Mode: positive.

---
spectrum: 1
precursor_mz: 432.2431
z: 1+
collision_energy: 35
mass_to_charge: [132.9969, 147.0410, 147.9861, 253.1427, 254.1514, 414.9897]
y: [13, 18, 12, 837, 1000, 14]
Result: Ranked ion formulas (unconfirmed): C17H38NO11+ 0.53. Top candidate: [M+NH4]+ of C17H34O11. Retention time: 2073 s.

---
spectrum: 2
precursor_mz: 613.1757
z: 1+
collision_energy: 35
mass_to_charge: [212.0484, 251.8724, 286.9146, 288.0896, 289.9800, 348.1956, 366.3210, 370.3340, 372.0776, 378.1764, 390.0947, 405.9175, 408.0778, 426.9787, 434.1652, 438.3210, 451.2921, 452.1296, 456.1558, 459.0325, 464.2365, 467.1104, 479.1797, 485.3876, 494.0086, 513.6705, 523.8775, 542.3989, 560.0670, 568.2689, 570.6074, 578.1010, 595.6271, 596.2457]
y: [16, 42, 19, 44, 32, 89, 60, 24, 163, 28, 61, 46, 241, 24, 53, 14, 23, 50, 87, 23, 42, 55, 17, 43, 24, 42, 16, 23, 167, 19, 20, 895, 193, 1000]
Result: Tentative composition C27H33O16+. A better scan would help confirm this. Some main peaks are unassigned, so the spectrum may be mixed. Retention time: 2073 s.

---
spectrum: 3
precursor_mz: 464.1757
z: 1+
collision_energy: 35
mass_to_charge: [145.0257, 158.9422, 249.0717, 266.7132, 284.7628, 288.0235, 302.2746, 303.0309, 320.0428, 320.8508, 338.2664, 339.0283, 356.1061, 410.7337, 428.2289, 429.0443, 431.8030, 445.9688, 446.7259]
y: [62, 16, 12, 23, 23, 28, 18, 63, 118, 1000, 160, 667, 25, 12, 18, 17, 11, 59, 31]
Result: The ion is C19H30NO12+. A better scan would help confirm this. Some main peaks are unassigned, so the spectrum may be mixed. Retention time: 2074 s.

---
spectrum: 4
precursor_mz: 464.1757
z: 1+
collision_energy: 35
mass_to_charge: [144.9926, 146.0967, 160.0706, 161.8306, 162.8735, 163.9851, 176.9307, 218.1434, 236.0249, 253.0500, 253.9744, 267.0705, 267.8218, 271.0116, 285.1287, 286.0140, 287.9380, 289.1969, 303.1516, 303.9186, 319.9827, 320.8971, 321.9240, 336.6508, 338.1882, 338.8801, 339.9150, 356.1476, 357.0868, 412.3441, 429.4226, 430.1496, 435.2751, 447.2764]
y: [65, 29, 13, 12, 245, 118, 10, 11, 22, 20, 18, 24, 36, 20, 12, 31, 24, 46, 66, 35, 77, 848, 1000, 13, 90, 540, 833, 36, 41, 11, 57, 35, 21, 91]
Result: The ion is C19H30NO12+. A better scan would help confirm this. Some main peaks are unassigned, so the spectrum may be mixed. Retention time: 2077 s.

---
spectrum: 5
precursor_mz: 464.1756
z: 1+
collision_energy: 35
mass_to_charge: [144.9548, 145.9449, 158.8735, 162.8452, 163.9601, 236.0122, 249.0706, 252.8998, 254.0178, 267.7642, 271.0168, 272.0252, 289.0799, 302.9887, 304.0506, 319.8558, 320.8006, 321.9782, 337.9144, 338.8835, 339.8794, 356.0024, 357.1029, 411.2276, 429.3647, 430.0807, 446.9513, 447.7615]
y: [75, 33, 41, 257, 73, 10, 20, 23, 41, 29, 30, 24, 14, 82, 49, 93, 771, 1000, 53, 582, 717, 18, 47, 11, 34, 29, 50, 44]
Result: The ion is C19H30NO12+. A better scan would help confirm this. Some main peaks are unassigned, so the spectrum may be mixed. Retention time: 2078 s.

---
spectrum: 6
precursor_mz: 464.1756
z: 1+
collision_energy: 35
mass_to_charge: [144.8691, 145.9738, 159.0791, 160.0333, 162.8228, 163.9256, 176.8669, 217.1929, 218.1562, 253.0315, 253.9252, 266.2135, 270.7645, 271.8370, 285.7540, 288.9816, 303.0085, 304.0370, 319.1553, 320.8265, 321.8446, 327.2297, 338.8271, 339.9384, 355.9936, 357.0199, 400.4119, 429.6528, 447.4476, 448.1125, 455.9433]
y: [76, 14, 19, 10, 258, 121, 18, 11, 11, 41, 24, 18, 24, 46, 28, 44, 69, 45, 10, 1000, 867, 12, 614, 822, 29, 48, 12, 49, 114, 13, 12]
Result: The ion is C19H30NO12+. A better scan would help confirm this. Some main peaks are unassigned, so the spectrum may be mixed. Retention time: 2080 s.

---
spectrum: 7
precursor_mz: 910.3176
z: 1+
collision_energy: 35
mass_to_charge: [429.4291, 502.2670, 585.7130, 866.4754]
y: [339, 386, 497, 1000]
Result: Tentative composition C38H56NO24+. This ion alone may not settle the call. Some main peaks are unassigned, so the spectrum may be mixed. Retention time: 2080 s.

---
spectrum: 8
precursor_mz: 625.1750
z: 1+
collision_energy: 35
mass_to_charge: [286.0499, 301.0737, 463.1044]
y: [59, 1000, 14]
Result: Tentative composition C28H33O16+. A better scan would help confirm this. Retention time: 2081 s.

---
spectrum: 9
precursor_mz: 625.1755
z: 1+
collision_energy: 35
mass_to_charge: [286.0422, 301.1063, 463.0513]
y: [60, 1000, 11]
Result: Tentative composition C28H33O16+. Retention time: 2082 s.
Assigned peaks: 301.1063: C17H17O5+

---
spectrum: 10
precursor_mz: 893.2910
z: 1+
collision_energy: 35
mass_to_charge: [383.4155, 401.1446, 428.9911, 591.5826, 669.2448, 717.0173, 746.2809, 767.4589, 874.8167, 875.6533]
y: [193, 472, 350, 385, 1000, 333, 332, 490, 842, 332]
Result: The ion is C38H53O24+. This ion alone may not settle the call. Some main peaks are unassigned, so the spectrum may be mixed. Retention time: 2083 s.

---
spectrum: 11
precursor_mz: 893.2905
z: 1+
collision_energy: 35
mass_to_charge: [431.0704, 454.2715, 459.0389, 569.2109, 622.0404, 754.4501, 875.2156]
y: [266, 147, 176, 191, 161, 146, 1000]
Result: The ion is C38H53O24+. This ion alone may not settle the call. Some main peaks are unassigned, so the spectrum may be mixed. Retention time: 2084 s.

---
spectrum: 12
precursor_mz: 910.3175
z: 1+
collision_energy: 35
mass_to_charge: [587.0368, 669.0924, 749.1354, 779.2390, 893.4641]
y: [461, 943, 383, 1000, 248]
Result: The ion is C38H56NO24+. This ion alone may not settle the call. Some main peaks are unassigned, so the spectrum may be mixed. Retention time: 2084 s.

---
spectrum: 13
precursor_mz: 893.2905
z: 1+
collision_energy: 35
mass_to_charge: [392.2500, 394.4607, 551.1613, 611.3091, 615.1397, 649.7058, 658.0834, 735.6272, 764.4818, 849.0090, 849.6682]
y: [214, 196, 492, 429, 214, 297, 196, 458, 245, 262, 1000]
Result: The ion is C38H53O24+. This ion alone may not settle the call. Some main peaks are unassigned, so the spectrum may be mixed. Retention time: 2085 s.

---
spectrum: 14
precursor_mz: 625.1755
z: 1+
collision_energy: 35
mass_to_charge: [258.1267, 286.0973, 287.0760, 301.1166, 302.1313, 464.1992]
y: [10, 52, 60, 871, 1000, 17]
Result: The ion is C28H33O16+. A better scan would help confirm this. Retention time: 2088 s.
Assigned peaks: 287.0760: C12H15O8+; 302.1313: C21H18O2+•

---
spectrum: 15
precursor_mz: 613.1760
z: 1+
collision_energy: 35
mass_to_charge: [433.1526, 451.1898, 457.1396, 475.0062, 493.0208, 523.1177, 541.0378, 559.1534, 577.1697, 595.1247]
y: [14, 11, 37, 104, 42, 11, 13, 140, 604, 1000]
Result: Tentative composition C27H33O16+. A better scan would help confirm this. Some main peaks are unassigned, so the spectrum may be mixed. Retention time: 2089 s.

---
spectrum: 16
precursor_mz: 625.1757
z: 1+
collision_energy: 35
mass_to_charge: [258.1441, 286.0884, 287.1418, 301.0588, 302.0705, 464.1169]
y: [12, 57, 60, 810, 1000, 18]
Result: The ion is C28H33O16+. A better scan would help confirm this. Retention time: 2090 s.

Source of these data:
Listed for the study as a whole: Petroselinum crispum, blank sample
Acquired on: LTQ-FT (Thermo Fisher Scientific)
Run details: organism: Petroselinum crispum; treatment: greenhouse grown; tissue: shoot; cultivar: Paramount
Study: LC-MS analysis of parsley
